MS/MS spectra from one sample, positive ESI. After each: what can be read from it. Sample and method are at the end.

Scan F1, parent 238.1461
top (over 50%) at m/z 178.122 [C11H16NO+ (loss of C2H4O2)], 238.145 [C13H20NO3+ precursor].
mid (5 to 20%) at m/z 137.096 [C9H13O+], 138.108, 149.138, 151.040 [C8H7O3+ (loss of C5H13N)], 177.053, 179.125, 196.147, 198.040.
Assignment: Ion C13H20NO3+, likely [M+H]+ of C13H19NO3; structure open. A better scan would help confirm this. Estimated probability 0.78. It comes off at 3.5 min.

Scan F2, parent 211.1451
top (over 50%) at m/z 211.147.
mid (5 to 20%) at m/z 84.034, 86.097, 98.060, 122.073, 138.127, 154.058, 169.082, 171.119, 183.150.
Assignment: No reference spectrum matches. No formula scored well. Precursor loses CO to 183.150. By mass alone: 86.097 C5H12N+. It comes off at 3.8 min.

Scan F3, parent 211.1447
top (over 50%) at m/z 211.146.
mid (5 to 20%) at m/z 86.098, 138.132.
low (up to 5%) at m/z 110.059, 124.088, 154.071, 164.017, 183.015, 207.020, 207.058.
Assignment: Ion C11H19N2O2+, likely [M+H]+ of C11H18N2O2; structure open. It comes off at 3.9 min.

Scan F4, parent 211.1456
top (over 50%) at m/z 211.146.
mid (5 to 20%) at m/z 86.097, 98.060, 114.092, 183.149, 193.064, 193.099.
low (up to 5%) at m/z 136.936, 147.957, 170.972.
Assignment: Tentatively Cyclo(proline-leucine), CC(C)CC1NC(=O)C2CCCN2C1=O or a related isomer (C11H18N2O2, [M+H]+). It comes off at 3.7 min.

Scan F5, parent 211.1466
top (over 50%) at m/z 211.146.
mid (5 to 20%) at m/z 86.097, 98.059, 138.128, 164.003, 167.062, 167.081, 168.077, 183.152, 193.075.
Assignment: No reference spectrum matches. No formula scored well. Precursor loses CO to 183.152. By mass alone: 138.128 C9H16N+, 86.097 C5H12N+. It comes off at 3.5 min.

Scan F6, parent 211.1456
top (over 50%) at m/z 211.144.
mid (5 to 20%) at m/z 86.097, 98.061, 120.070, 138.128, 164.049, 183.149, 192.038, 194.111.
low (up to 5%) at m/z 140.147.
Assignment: Ion formula C11H19N2O2+; adduct and structure open. A better scan would help confirm this. It comes off at 3.9 min.

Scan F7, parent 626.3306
top (over 50%) at m/z 211.146 [C11H19N2O2+], 326.209, 398.184 [C20H24N5O4+], 623.032.
high (20 to 50%) at m/z 116.070 [C5H10NO2+], 183.149 [C10H19N2O+], 188.047 [C9H6N3O2+], 206.056 [C9H8N3O3+], 273.137, 301.131.
Assignment: Ion C31H44N7O7+, likely [M+H]+ of C31H43N7O7; structure open. Class: Carboxylic acids and derivatives. Estimated probability 0.92. It comes off at 3.3 min.

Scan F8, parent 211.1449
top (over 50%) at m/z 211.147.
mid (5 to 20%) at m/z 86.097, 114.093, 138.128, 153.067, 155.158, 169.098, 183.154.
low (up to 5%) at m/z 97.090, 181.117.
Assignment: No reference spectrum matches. No formula scored well. Precursor loses C3H6 to 169.098. By mass alone: 138.128 C9H16N+, 86.097 C5H12N+. It comes off at 3.6 min.

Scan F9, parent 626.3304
top (over 50%) at m/z 206.057 [C9H8N3O3+], 211.146 [C11H19N2O2+], 273.137, 326.210, 398.182 [C20H24N5O4+], 623.034.
high (20 to 50%) at m/z 116.071 [C5H10NO2+], 183.151 [C10H19N2O+], 188.046 [C9H6N3O2+], 301.132 [C15H17N4O3+].
Assignment: Ion C31H44N7O7+, likely [M+H]+ of C31H43N7O7; structure open. Class: Carboxylic acids and derivatives. Estimated probability 0.92. It comes off at 3.3 min.

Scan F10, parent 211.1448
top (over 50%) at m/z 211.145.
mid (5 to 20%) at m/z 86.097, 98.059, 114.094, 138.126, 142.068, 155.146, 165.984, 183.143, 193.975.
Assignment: Tentatively Cyclo(proline-leucine), CC(C)CC1NC(=O)C2CCCN2C1=O or a related isomer (C11H18N2O2, [M+H]+). It comes off at 3.8 min.

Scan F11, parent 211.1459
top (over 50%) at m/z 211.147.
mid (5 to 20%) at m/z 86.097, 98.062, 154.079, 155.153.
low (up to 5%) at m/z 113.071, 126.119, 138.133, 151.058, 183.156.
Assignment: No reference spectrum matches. No formula scored well. By mass alone: 86.097 C5H12N+. It comes off at 3.3 min.

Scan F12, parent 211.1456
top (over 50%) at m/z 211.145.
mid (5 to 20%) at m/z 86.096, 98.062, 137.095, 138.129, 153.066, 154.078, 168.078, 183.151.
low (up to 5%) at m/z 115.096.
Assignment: Tentatively Cyclo(proline-leucine), CC(C)CC1NC(=O)C2CCCN2C1=O or a related isomer (C11H18N2O2, [M+H]+). It comes off at 3.9 min.

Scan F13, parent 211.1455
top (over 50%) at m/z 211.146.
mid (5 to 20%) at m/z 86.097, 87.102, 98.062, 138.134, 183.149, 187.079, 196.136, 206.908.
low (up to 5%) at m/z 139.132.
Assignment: Ion formula probably C11H19N2O2+. It comes off at 3.5 min.

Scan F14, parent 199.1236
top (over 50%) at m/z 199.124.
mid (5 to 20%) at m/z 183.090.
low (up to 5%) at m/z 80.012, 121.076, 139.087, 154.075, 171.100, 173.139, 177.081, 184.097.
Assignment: Ion C13H15N2+, likely [M+H]+ of C13H14N2; structure open. It comes off at 3.4 min.

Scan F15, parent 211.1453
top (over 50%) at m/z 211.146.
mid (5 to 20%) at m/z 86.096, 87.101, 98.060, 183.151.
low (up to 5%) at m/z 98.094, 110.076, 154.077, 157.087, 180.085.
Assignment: Ion C11H19N2O2+, likely [M+H]+ of C11H18N2O2; structure open. It comes off at 3.3 min.

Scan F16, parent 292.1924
top (over 50%) at m/z 120.082 [C8H10N+], 166.087 [C9H12NO2+].
mid (5 to 20%) at m/z 84.084, 125.030, 146.997, 180.023, 192.060, 203.039, 271.055, 292.196.
Assignment: Tentatively Phe-C8:0, CCCCCCCC(=O)NC(Cc1ccccc1)C(=O)O or a related isomer (C17H25NO3, [M+H]+). Class: Carboxylic acids and derivatives. A better scan would help confirm this. Estimated probability 0.54. It comes off at 3.9 min.
Chance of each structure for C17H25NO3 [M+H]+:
  Phe-C8:0, CCCCCCCC(=O)NC(Cc1ccccc1)C(=O)O: 0.28
  not listed: 0.72

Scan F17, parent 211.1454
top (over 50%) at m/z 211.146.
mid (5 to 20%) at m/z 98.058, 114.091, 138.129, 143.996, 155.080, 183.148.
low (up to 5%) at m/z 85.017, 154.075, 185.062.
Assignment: Ion formula C11H19N2O2+; adduct and structure open. It comes off at 3.3 min.

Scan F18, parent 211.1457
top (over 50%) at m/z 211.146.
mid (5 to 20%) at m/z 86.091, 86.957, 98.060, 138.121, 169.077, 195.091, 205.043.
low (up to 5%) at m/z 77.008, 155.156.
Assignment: Ion formula C11H19N2O2+; adduct and structure open. A better scan would help confirm this. It comes off at 3.5 min.

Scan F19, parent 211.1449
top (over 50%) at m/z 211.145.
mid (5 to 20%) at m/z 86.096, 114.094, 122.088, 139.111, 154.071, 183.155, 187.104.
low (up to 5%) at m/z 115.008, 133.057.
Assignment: Tentatively Cyclo(proline-leucine), CC(C)CC1NC(=O)C2CCCN2C1=O or a related isomer (C11H18N2O2, [M+H]+). It comes off at 3.8 min.

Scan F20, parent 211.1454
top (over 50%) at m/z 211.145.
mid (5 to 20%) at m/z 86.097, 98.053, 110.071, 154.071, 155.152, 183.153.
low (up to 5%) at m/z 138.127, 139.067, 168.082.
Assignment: Ion formula C11H19N2O2+; adduct and structure open. A better scan would help confirm this. It comes off at 3.7 min.

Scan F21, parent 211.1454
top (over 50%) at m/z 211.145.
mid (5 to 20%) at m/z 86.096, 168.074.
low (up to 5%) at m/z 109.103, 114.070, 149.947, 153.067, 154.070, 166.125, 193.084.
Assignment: Ion formula probably C11H19N2O2+. It comes off at 3.8 min.

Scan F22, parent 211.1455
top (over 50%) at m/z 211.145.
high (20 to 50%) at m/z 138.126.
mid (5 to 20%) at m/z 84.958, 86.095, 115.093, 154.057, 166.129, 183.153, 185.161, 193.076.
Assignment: Ion formula probably C11H19N2O2+. It comes off at 3.7 min.

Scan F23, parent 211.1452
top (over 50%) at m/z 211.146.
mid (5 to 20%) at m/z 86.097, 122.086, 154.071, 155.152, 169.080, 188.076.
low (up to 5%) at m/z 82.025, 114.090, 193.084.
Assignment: Ion C11H19N2O2+, likely [M+H]+ of C11H18N2O2; structure open. It comes off at 3.6 min.

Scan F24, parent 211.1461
top (over 50%) at m/z 211.146 [C11H19N2O2+ precursor].
high (20 to 50%) at m/z 86.097 [C5H12N+].
mid (5 to 20%) at m/z 98.063, 183.151.
low (up to 5%) at m/z 110.060 [C6H8NO+], 154.075 [C7H10N2O2+•], 157.028, 164.107 [C10H14NO+ (loss of CH5NO)], 168.145, 169.082.
Assignment: Tentatively Cyclo(proline-leucine), CC(C)CC1NC(=O)C2CCCN2C1=O or a related isomer (C11H18N2O2, [M+H]+). A better scan would help confirm this. Estimated probability 0.53. It comes off at 3.5 min.
Chance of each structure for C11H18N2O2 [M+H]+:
  Cyclo(proline-leucine), CC(C)CC1NC(=O)C2CCCN2C1=O: 0.53
  CCCCC1NC(=O)C2CCCN2C1=O: 0.03
  not listed: 0.44

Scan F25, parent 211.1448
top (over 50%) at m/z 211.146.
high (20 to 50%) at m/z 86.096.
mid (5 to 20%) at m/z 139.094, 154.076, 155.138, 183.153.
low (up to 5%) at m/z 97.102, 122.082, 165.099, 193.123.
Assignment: Ion C11H19N2O2+, likely [M+H]+ of C11H18N2O2; structure open. It comes off at 3.7 min.

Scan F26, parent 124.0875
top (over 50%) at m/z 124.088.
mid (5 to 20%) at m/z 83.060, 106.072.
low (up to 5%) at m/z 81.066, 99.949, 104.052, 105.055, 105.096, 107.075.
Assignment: Ion formula probably C6H10N3+. It comes off at 3.8 min.

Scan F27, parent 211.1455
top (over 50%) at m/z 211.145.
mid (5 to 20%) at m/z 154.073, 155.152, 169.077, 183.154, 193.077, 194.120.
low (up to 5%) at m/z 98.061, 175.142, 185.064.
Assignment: Ion formula probably C11H19N2O2+. It comes off at 3.4 min.

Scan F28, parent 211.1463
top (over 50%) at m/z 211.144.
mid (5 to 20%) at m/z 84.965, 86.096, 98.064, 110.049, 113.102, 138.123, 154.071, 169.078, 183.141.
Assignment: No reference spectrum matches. No formula scored well. It comes off at 3.5 min.

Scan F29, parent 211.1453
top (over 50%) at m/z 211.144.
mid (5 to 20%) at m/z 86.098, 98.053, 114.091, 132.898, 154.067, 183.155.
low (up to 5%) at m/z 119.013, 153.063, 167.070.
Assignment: Ion formula C11H19N2O2+; adduct and structure open. A better scan would help confirm this. It comes off at 3.9 min.

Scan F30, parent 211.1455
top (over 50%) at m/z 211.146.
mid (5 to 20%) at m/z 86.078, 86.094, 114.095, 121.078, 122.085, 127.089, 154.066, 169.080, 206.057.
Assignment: Ion formula C11H19N2O2+; adduct and structure open. A better scan would help confirm this. It comes off at 3.6 min.

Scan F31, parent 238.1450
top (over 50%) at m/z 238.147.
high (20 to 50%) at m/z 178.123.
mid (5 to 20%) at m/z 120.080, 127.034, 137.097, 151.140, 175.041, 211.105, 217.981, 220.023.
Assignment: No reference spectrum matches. No formula scored well. Precursor loses C2H4O2 to 178.123. By mass alone: 137.097 C9H13O+. It comes off at 3.4 min.

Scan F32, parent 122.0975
top (over 50%) at m/z 105.070 [C8H9+ (loss of NH3)].
high (20 to 50%) at m/z 122.097 [C8H12N+ precursor].
mid (5 to 20%) at m/z 81.034, 105.048.
low (up to 5%) at m/z 79.056, 82.016, 103.055, 104.972, 105.107, 106.072.
Assignment: Ion formula C8H12N+; adduct and structure open. A better scan would help confirm this. Estimated probability 0.93. It comes off at 3.4 min.

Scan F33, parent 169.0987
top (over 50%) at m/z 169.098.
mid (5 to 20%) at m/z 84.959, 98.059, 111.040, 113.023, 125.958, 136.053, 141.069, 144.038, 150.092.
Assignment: Ion formula probably C8H13N2O2+. A better scan would help confirm this. It comes off at 3.7 min.

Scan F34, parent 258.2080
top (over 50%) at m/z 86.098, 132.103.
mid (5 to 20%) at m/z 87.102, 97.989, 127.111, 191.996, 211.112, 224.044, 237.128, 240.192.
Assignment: Ion C14H28NO3+, likely [M+H]+ of C14H27NO3; structure open. Much of the strong signal is not assigned to this ion. It comes off at 3.9 min.

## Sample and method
Sample origin: Escherichia coli
Acquired on: maXis 4G
Preparation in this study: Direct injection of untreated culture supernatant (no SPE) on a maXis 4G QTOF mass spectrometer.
Material: culture supernatant
Extract: untreated, no SPE
Method: direct injection, maXis 4G
Setting: American Gut bloom isolates
Dataset: AMG Bloom Attack untreated supernatant
